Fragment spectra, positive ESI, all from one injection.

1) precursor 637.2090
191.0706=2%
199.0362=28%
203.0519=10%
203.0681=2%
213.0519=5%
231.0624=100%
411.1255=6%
Ion formula probably C28H38NaO15+. Another ion of the same compound would help confirm this. Estimated probability 0.88. Eluted at 3.4 min.

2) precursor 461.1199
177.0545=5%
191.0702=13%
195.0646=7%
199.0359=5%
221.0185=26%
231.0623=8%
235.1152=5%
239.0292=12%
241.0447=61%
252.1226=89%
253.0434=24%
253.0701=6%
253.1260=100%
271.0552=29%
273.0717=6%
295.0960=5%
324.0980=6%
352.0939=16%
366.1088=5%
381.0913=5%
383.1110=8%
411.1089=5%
No annotation. Eluted at 3.3 min.

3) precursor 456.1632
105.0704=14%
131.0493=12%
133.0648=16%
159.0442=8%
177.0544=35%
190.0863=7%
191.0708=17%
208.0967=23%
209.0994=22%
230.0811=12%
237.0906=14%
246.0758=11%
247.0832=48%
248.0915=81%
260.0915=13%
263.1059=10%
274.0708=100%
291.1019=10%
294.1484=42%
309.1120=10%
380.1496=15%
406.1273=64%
Fragments with one fitting formula: 105.0704 C8H9+. Eluted at 3.4 min.

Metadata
Organism or sample type: Stachytarpheta cayennensis
Instrument: Q Exactive
Material: plant
Method: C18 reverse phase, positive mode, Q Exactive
Extract: methanol-water (4:1)
Latitude and longitude as deposited: 21.59 N, 157.96 W
Title: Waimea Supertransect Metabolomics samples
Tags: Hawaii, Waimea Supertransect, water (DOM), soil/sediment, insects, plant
